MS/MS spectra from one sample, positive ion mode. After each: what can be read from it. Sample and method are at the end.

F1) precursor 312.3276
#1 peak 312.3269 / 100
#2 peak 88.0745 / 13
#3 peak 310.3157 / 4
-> Composition C20H42NO+; not identified further. This scan alone may not settle the call. Retention time: 8.9 min.

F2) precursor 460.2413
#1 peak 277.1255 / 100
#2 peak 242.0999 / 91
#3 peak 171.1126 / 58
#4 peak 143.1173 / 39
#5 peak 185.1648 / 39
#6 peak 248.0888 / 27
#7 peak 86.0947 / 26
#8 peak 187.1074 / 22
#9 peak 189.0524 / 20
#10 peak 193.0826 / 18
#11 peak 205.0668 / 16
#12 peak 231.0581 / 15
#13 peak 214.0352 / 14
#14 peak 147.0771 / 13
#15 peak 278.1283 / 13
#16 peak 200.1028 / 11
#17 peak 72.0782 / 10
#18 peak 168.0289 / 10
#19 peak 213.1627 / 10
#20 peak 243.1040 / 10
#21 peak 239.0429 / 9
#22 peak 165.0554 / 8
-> Tentative composition C19H34N5O8+. This spectrum alone may not be enough to confirm it. (p = 0.58). Retention time: 0.6 min.
Assigned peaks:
- 213.1627 = C16H21+
- 200.1028 = C8H14N3O3+
- 189.0524 = C9H7N3O2+•
- 187.1074 = C8H15N2O3+
- 185.1648 = C10H21N2O+
- 171.1126 = C8H15N2O2+
- 168.0289 = C7H6NO4+
- 147.0771 = C5H11N2O3+
- 143.1173 = C7H15N2O+

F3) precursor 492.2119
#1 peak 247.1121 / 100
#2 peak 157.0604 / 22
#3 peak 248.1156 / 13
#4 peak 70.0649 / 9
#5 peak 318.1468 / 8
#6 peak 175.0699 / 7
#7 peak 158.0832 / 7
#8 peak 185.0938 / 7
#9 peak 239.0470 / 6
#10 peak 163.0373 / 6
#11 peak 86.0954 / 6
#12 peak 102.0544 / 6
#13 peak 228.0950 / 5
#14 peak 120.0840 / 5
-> Small ions: 157.0604 C6H9N2O3+, 102.0544 C4H8NO2+, 70.0649 C4H8N+. Retention time: 0.9 min.

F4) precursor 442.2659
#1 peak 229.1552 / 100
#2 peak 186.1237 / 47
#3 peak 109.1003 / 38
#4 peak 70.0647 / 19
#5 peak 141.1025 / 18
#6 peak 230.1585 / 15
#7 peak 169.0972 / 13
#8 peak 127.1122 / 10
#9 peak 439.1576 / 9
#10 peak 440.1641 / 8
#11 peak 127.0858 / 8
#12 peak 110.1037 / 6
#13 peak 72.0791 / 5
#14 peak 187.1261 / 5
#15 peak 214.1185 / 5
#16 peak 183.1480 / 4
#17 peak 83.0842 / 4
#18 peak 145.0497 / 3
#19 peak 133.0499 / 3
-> Ion C20H36N5O6+, likely [M+H]+ of C20H35N5O6; structure open. This scan alone may not settle the call. (p = 0.80). Retention time: 2.9 min.
Assigned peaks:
- 229.1552 = C11H21N2O3+
- 214.1185 = C9H16N3O3+
- 186.1237 = C8H16N3O2+
- 169.0972 = C8H13N2O2+
- 141.1025 = C7H13N2O+
- 127.1122 = C8H15O+
- 127.0858 = C6H11N2O+
- 109.1003 = C8H13+
- 70.0647 = C4H8N+

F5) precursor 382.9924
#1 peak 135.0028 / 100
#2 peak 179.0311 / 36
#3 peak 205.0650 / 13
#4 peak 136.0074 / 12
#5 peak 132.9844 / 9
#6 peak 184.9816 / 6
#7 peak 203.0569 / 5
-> Tentative formulas, best first: C15H12ClN2O4S2+ (100% of fragment height). Retention time: 12.0 min.

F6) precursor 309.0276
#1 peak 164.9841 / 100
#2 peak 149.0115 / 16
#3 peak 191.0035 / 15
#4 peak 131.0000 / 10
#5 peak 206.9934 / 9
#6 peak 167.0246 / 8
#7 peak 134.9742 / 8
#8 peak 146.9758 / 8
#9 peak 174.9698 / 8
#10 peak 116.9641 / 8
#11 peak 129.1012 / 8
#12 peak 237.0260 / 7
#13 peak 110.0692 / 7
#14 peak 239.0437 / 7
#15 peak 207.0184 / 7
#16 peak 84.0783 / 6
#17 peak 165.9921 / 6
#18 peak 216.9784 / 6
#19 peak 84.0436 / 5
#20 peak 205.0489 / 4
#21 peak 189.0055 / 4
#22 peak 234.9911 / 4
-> Likely metal adduct ion. (p = 0.59). Retention time: 0.7 min.

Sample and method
Source given for the study: food metagenome
Instrument: maXis
Sample: material: particulate matter from fermenting juice; time: day 16 of fermentation; extract: methanol; strain: apple variety Newtown Pippen; method: C18 reverse phase, positive ESI, maXis Impact HD; latitude and longitude as deposited: 33.03 N, 116.58 W
Data set: GFOP - Food - Plate1-26;28
Keywords: Food, Global FoodOmics, GFOP, Beverage
MassIVE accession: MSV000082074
